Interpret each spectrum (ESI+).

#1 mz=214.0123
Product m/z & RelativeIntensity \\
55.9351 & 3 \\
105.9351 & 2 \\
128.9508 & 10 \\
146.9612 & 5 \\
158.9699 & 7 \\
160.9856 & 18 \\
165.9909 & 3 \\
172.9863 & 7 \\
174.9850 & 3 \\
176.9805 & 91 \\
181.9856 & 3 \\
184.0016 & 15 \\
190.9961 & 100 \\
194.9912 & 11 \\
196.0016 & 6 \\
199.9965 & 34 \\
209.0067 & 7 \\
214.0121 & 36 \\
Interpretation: Reads as inorganic or metal-containing ion. (p = 0.80). Elutes at 0.3 min.

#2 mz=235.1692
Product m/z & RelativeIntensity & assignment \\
57.0706 & 36 & C4H9+ (C11H14O2 lost) \\
91.0546 & 6 & C7H7+ (C8H16O2 lost) \\
95.0860 & 4 & C7H11+ (C8H12O2 lost) \\
179.1068 & 27 & C11H15O2+ (C4H8 lost) \\
235.1688 & 100 & precursor \\
Interpretation: Tentatively 3,5-Ditert-butyl-4-hydroxybenzaldehyde, CC(C)(C)c1cc(C=O)cc(C(C)(C)C)c1O or a related isomer (C15H22O2, [M+H]+). (p = 0.58). Elutes at 0.1 min.
Possible structures for C15H22O2 [M+H]+ (probability): 44% 3,5-Ditert-butyl-4-hydroxybenzaldehyde, CC(C)(C)c1cc(C=O)cc(C(C)(C)C)c1O; 6% 3,5-Di-tert-butylsalicylaldehyde, CC(C)(C)c1cc(C=O)c(O)c(C(C)(C)C)c1; 50% not listed

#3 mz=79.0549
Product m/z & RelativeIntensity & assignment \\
50.1620 & 4 &  \\
51.0238 & 5 & C4H3+ (C2H4 lost) \\
53.0393 & 33 & C4H5+ (C2H2 lost) \\
56.6562 & 3 &  \\
63.9985 & 5 &  \\
77.0393 & 6 &  \\
79.0547 & 100 & precursor \\
Interpretation: C6H7+; most likely C6H8O as [M+H-H2O]+. No structure assigned. This scan alone may not settle the call. (p = 0.72). Elutes at 0.1 min.
Possible structures for C6H8O [M+H-H2O]+ (probability): 26% 2,5-Dimethylfuran, Cc1ccc(C)o1; 74% not listed

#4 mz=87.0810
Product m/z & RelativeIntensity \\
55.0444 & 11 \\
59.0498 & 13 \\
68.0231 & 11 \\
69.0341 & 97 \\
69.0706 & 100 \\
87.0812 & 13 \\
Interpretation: C5H11O+; most likely C5H10O as [M+H]+. No structure assigned. Elutes at 0.2 min.

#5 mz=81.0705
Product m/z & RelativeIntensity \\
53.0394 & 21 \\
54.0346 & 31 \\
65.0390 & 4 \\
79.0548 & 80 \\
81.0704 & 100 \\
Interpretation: Ion formula C6H9+; adduct and structure open. This scan alone may not settle the call. Elutes at 0.0 min.

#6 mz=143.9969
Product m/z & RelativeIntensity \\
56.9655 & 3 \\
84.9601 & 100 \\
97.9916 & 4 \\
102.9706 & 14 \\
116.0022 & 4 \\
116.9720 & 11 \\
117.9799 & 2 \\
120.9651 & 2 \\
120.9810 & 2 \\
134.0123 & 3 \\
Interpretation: Reads as inorganic or metal-containing ion. (p = 0.80). Elutes at 0.3 min.

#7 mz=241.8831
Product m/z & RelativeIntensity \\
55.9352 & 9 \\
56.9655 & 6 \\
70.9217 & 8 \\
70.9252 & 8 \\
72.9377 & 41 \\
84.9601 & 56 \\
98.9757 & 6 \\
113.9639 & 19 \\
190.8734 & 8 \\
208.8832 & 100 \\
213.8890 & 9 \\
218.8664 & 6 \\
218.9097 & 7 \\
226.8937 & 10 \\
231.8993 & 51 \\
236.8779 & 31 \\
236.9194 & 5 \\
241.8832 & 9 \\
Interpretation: Reads as inorganic or metal-containing ion. (p = 0.80). Elutes at 0.2 min.

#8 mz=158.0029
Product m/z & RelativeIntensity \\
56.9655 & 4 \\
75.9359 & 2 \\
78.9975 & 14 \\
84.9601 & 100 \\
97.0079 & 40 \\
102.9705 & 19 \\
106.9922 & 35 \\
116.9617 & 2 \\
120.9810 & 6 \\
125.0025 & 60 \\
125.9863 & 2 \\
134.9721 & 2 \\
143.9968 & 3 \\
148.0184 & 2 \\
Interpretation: Likely calcium adduct ion: CaC6H4N3+. (p = 0.67). Elutes at 0.3 min.

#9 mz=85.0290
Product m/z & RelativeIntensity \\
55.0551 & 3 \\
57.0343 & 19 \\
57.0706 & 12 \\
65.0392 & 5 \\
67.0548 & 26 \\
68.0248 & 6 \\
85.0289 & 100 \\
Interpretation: C4H5O2+; most likely C4H4O2 as [M+H]+. No structure assigned. Elutes at 0.0 min.

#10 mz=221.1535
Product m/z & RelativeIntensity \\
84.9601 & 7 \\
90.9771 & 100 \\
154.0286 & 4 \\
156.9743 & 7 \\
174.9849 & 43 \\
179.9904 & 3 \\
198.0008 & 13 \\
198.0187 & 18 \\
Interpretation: Ion formula C14H21O2+; adduct and structure open. This scan alone may not settle the call. Some main peaks are unassigned, so the spectrum may be mixed. Elutes at 0.2 min.

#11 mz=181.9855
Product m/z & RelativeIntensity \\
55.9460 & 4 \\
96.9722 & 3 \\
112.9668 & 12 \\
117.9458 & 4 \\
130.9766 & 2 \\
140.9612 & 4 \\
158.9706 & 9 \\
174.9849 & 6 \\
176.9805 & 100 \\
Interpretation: Reads as inorganic or metal-containing ion. (p = 0.80). Elutes at 0.2 min.

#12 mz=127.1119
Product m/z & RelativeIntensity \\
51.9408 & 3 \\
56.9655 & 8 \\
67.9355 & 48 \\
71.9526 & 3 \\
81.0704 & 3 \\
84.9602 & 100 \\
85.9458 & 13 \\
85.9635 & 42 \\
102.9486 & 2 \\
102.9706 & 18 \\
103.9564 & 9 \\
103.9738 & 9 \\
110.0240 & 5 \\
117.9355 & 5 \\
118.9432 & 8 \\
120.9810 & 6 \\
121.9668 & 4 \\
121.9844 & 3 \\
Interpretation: Tentative composition C8H15O+. Some main peaks are unassigned, so the spectrum may be mixed. Elutes at 0.2 min.

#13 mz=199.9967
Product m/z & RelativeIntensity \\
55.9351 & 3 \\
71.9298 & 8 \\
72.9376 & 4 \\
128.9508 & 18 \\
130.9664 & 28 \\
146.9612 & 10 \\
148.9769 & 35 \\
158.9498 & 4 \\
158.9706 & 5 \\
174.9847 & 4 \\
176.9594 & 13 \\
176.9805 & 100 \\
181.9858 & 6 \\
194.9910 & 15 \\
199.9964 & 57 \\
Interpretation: Reads as inorganic or metal-containing ion. (p = 0.80). Elutes at 0.2 min.

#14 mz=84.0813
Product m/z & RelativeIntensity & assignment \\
55.0549 & 9 & C4H7+ (CH3N lost) \\
56.0502 & 100 & C3H6N+ (C2H4 lost) \\
56.0583 & 24 &  \\
57.0706 & 94 & C4H9+ (HCN lost) \\
84.0813 & 66 & precursor \\
Interpretation: C5H10N+; most likely C5H9N as [M+H]+. No structure assigned. (p = 0.85). Elutes at 0.1 min.
Possible structures for C5H9N [M+H]+ (probability): 32% Pentanenitrile, CCCCC#N; 21% 2-Methylbutyronitrile, CCC(C)C#N; 6% Isovaleronitrile, CC(C)CC#N; 6% 3-methyl-1-azabicyclo[2.1.0]pentane, CC1CN2CC12; 4% 3-ethyl-2-methyl-2H-azirine, CCC1=NC1C; 31% not listed

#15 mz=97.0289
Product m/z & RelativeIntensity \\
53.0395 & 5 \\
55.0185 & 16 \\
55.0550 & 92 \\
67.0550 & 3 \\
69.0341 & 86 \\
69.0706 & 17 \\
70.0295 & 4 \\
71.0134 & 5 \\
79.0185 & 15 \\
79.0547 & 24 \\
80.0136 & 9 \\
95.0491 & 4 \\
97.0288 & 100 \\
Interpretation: C5H5O2+; most likely C5H4O2 as [M+H]+. No structure assigned. Elutes at 0.1 min.

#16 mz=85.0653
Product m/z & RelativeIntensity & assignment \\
57.0341 & 62 & C3H5O+ (C2H4 lost) \\
57.0706 & 56 & C4H9+ (CO lost) \\
62.9997 & 9 &  \\
67.0548 & 100 & C5H7+ (H2O lost) \\
85.0650 & 81 & precursor \\
Interpretation: C5H9O+; most likely C5H8O as [M+H]+. No structure assigned. (p = 0.78). Elutes at 0.1 min.
Possible structures for C5H8O [M+H]+ (probability): 32% 2-Pentenal, CCC=CC=O; 8% 2-methylbicyclo[1.1.0]butan-1-ol, CC1C2CC12O; 7% Ethyl vinyl ketone, C=CC(=O)CC; 6% pent-3-en-2-one, CC=CC(C)=O; 6% 3-Methyl-2-butenal, CC(C)=CC=O; 41% not listed

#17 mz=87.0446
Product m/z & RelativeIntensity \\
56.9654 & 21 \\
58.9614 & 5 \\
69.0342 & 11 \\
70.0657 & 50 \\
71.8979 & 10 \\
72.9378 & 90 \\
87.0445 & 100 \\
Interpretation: Mass differences fit H2O to 69.0342. Fragments with one fitting formula: 69.0342 C4H5O+. Elutes at 0.2 min.

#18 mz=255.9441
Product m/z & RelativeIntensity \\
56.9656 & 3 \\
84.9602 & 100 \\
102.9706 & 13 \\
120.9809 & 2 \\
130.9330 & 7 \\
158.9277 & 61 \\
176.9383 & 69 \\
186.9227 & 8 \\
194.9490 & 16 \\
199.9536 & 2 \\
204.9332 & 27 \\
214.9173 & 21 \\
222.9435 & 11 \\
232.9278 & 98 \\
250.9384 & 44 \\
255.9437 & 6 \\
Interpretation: Reads as inorganic or metal-containing ion. (p = 0.80). Elutes at 0.3 min.

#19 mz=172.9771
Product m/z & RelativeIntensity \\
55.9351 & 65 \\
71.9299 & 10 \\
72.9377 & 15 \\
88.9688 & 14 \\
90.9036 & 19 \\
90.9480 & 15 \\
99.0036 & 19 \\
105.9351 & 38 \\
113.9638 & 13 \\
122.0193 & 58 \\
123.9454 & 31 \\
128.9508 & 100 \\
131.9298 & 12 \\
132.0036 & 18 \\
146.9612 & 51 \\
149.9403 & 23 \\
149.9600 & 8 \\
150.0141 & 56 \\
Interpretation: Reads as inorganic or metal-containing ion. (p = 0.80). Elutes at 0.3 min.

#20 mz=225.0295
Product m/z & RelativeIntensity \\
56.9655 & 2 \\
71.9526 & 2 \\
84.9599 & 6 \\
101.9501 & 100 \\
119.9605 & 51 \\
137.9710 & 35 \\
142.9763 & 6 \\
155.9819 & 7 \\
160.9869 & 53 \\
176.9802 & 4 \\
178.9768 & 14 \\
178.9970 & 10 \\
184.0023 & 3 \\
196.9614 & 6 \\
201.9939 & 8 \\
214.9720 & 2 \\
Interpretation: Reads as inorganic or metal-containing ion. (p = 0.80). Elutes at 0.3 min.

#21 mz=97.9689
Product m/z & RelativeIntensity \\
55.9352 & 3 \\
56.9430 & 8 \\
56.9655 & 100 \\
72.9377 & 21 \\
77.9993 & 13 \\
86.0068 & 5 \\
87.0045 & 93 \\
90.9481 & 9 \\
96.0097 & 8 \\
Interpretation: Reads as inorganic or metal-containing ion. (p = 0.80). Elutes at 0.2 min.

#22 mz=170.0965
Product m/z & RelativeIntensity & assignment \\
68.7071 & 1 &  \\
71.8699 & 2 &  \\
91.7068 & 1 &  \\
92.0499 & 30 & C6H6N+ (C6H6 lost) \\
93.0577 & 30 & C6H7N+• \\
95.2686 & 1 &  \\
96.5594 & 1 &  \\
97.6725 & 1 &  \\
170.0964 & 100 & precursor \\
Interpretation: Ion formula C12H12N+; adduct and structure open. (p = 1.00). Elutes at 0.0 min.

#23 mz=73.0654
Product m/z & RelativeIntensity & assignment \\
53.0394 & 7 &  \\
55.0185 & 4 &  \\
55.0550 & 100 & C4H7+ (H2O lost) \\
58.0420 & 5 &  \\
73.0653 & 46 & precursor \\
Interpretation: C4H9O+; most likely C4H8O as [M+H]+. No structure assigned. Class: Organooxygen compounds. (p = 0.95). Elutes at 0.2 min.
Possible structures for C4H8O [M+H]+ (probability): 47% Butanone, CCC(C)=O; 11% 2-methylpropanal, CC(C)C=O; 42% not listed

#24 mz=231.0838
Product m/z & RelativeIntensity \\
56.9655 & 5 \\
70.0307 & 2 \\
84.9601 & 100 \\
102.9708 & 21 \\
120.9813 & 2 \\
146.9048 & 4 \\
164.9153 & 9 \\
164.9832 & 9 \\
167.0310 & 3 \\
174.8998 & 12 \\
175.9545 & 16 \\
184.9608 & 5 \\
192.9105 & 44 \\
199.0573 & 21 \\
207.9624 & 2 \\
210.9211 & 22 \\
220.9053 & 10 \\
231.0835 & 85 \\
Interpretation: Reads as inorganic or metal-containing ion. (p = 0.80). Elutes at 0.3 min.

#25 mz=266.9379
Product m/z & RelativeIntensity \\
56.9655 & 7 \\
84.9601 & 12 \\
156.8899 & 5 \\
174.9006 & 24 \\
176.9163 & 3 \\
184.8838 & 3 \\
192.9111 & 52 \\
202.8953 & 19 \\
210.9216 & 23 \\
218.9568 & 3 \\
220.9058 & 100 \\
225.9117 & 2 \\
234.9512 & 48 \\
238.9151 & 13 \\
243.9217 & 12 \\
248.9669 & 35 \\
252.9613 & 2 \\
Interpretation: Reads as inorganic or metal-containing ion. (p = 0.80). Elutes at 0.3 min.

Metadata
Acquired on: Q Exactive Plus
Sample: setting: city: Oklahoma City; extract: methanol/dichloromethane/ethyl acetate/acetonitrile 1:1:1:1; state: OK; method: C18 reverse phase, positive mode, Q Exactive Plus; material: backyard soil
Project: Universtiy of Oklahoma USA soils 2019
Keywords: soil, citizen science
Repository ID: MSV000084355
